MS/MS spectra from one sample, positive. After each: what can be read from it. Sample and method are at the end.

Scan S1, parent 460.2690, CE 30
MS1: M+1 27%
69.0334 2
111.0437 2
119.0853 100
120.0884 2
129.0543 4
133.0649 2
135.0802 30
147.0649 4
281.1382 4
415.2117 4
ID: Candidate ion formulas, none certain: C26H38NO6+, score 0.90. If C26H38NO6+: fragments: 147.0649 C6H11O4+, 135.0802 C9H11O+, 129.0543 C6H9O3+, 119.0853 C9H11+. Retention time: 76 s.

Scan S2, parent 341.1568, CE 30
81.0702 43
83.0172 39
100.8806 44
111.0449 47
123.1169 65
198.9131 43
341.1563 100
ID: Tentative composition C15H26NaO7+. This ion alone may not settle the call. The spectrum may be mixed. Retention time: 89 s.

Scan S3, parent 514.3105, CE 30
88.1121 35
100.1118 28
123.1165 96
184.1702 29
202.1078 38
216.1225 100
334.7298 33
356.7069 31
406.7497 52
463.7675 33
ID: Small ions: 123.1165 C9H15+, 100.1118 C6H14N+, 88.1121 C5H14N+. The spectrum may be mixed. Retention time: 90 s.

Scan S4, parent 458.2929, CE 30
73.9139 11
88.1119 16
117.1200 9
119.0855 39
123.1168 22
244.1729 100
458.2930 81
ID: Candidate ion formulas, none certain: C24H44NO5S+, score 0.61. If C24H44NO5S+: peaks explained: 244.1729 C13H26NOS+, 123.1168 C9H15+, 119.0855 C9H11+, 88.1119 C5H14N+. The spectrum may be mixed. Retention time: 90 s.

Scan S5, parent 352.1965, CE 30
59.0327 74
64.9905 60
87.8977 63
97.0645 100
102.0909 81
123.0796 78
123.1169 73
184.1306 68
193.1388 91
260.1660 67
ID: Ion formula C15H30NO8+; adduct and structure open. This ion alone may not settle the call. Some main peaks are unassigned, so the spectrum may be mixed. The spectrum may be mixed. Retention time: 92 s.

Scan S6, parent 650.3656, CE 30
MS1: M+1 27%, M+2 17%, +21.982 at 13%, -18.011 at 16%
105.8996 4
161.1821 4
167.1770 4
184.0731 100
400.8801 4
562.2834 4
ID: Candidate ion formulas, none certain: C31H57NO11P+, score 0.23. Retention time: 94 s.

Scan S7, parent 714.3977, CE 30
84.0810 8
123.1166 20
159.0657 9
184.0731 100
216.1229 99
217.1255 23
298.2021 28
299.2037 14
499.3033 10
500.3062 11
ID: Small ions: 123.1166 C9H15+, 84.0810 C5H10N+. The spectrum may be mixed. Retention time: 98 s.

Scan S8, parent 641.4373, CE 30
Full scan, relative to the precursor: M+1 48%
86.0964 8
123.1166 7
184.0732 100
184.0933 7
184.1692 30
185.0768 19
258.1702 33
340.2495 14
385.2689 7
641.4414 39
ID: Small ions: 123.1166 C9H15+, 86.0964 C5H12N+. Retention time: 100 s.

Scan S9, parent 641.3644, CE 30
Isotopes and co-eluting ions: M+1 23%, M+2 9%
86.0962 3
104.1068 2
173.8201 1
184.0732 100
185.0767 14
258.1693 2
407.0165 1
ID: Candidate ion formulas, none certain: C32H53N2O11+, score 0.44. Retention time: 104 s.

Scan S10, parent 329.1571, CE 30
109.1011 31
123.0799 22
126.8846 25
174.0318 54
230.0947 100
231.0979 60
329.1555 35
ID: Small ions: 123.0799 C8H11O+, 109.1011 C8H13+. The spectrum may be mixed. Retention time: 119 s.

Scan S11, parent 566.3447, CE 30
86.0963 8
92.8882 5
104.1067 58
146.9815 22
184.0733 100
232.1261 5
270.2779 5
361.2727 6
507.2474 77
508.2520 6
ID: Small ions: 104.1067 C5H14NO+, 86.0963 C5H12N+. Possible markers: 104.1067 (choline). The spectrum may be mixed. Retention time: 133 s.

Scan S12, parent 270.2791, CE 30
53.0282 22
62.0600 100 C2H8NO+
109.1011 28 C8H13+
265.0681 26
270.2794 66 C17H36NO+ precursor
ID: Tentative composition C17H36NO+. This scan alone may not settle the call. Estimated probability 0.77. The spectrum may be mixed. Retention time: 136 s.

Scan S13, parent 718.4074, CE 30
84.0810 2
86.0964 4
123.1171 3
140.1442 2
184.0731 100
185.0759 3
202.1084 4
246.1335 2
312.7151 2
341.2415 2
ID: Not annotated. The spectrum may be mixed. Retention time: 148 s.

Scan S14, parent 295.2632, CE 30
50.0586 38
62.0600 61
95.0855 47 C7H11+
109.1014 59 C8H13+
123.0804 43 C8H11O+
123.1168 100 C9H15+
128.8554 26
140.9856 27
149.1336 27
185.8355 30
ID: Tentative composition C19H35O2+. This scan alone may not settle the call. Estimated probability 0.84. The spectrum may be mixed. Retention time: 149 s.

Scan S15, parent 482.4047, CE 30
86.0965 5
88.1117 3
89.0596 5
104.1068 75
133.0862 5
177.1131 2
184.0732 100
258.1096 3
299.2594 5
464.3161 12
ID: Small ions: 104.1068 C5H14NO+, 89.0596 C4H9O2+. Possible markers: 104.1068 (choline). The spectrum may be mixed. Retention time: 151 s.

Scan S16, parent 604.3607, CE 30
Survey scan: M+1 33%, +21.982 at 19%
86.0967 5 C5H12N+
157.1884 5
184.0732 100 C5H15NO4P+
185.0760 5
242.8055 4
307.3760 4
517.7124 5
604.3580 8 C30H55NO9P+ precursor
ID: Tentative composition C30H55NO9P+. Estimated probability 0.65. Retention time: 157 s.

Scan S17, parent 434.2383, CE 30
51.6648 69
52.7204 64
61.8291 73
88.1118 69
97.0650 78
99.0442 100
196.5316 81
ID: Tentative composition C20H36NO9+. Some main peaks are unassigned, so the spectrum may be mixed. The spectrum may be mixed. Retention time: 171 s.

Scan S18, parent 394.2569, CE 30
97.0647 23 C6H9O+
99.0435 18 C5H7O2+
100.9210 17
102.0910 87 C5H12NO+
120.0572 100 C8H8O+•
122.0543 25
123.1172 35 C9H15+
195.1222 21 C8H19O5+
202.1069 26 C9H16NO4+
284.1896 18
ID: Tentative composition C20H37NNaO5+. This ion alone may not settle the call. Estimated probability 0.81. The spectrum may be mixed. Retention time: 176 s.

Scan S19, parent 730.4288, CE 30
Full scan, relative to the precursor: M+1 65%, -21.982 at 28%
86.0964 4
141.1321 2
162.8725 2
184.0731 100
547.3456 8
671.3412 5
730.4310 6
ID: Candidate ion formulas, none certain: C37H65NO11P+, score 0.35. Retention time: 187 s.

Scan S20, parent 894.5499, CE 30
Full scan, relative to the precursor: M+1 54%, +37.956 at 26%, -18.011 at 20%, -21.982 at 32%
184.0732 100 C5H15NO4P+
185.0772 5
268.8450 1
411.0257 1
711.4243 11
835.4329 3
ID: Tentative composition C48H81NO12P+. Estimated probability 0.69. Retention time: 192 s.
Structure candidates for C48H80NO12P [M+H]+, most likely first: CCC=CCC(O)C=CC=CC=CC=CC(O)C(O)CCCC(=O)OC(COC(=O)CCCCCCCCc1oc(CCCCC)c(C)c1C)COP(=O)([O-])OCC[N+](C)(C)C, p=0.11; none of these, p=0.89

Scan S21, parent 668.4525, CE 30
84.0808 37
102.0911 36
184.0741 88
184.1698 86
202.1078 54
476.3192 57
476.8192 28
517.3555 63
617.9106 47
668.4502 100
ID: Small ions: 102.0911 C5H12NO+, 84.0808 C5H10N+. Possible markers: 84.0808 (lysine or pipecolate immonium). The spectrum may be mixed. Retention time: 193 s.

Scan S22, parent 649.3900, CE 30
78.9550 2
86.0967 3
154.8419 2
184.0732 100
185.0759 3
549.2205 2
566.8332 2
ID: A weak lead: PC 24:3;O2, C32H58NO10P, [M+H]+. The selected precursor is its M+1 isotope peak. Estimated probability 0.53. Retention time: 194 s.

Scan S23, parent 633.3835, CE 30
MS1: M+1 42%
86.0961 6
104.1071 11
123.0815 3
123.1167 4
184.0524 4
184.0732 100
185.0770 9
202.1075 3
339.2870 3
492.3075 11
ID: Small ions: 104.1071 C5H14NO+, 86.0961 C5H12N+. Retention time: 199 s.

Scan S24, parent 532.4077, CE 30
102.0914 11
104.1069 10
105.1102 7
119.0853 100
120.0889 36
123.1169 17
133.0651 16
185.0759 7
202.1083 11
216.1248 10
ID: Small ions: 123.1169 C9H15+, 119.0853 C9H11+, 104.1069 C5H14NO+, 102.0914 C5H12NO+. The spectrum may be mixed. Retention time: 203 s.

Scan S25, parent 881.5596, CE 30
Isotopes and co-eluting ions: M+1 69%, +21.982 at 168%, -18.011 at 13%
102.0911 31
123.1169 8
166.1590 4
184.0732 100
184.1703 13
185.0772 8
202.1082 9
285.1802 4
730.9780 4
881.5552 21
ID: Small ions: 123.1169 C9H15+, 102.0911 C5H12NO+. Retention time: 206 s.

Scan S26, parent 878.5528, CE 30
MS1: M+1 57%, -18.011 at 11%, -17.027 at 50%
104.1069 1
124.9998 2
184.0732 100 C5H15NO4P+
185.0766 7
186.0779 2
695.4424 5
819.4389 1
878.5419 3
ID: Tentative composition C48H81NO11P+. Estimated probability 0.58. Retention time: 218 s.

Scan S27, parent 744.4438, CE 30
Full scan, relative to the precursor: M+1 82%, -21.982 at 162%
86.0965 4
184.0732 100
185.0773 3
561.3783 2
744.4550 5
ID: Tentative composition C36H68NNaO11P+. This ion alone may not settle the call. Estimated probability 0.87. Retention time: 218 s.

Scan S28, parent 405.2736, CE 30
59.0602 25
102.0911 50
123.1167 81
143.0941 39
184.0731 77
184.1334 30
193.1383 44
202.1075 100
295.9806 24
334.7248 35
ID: Small ions: 123.1167 C9H15+, 102.0911 C5H12NO+, 59.0602 C2H7N2+. The spectrum may be mixed. Retention time: 219 s.

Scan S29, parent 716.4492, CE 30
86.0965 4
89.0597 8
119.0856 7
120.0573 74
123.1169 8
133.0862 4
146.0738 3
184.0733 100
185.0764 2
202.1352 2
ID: Small ions: 123.1169 C9H15+, 119.0856 C9H11+, 89.0597 C4H9O2+. The spectrum may be mixed. Retention time: 223 s.

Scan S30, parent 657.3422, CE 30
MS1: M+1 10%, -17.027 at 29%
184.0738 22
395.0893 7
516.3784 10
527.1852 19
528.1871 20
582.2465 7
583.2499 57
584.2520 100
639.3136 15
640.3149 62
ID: Neutral losses: NH3 to 640.3149. Retention time: 224 s.

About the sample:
Sample origin: Caenorhabditis elegans
Instrument: Thermo Orbitrap ID-X Tribrid
Run details: material: whole worms (day 1 adults); time: day 1 adult; genotype: osm-8(dr170) ptr-23(dr180) double mutant; method: positive mode lipidomics, C18; medium: NGM plates with OP50, 51 mM NaCl; sample source: C.Elegans tissue
Project: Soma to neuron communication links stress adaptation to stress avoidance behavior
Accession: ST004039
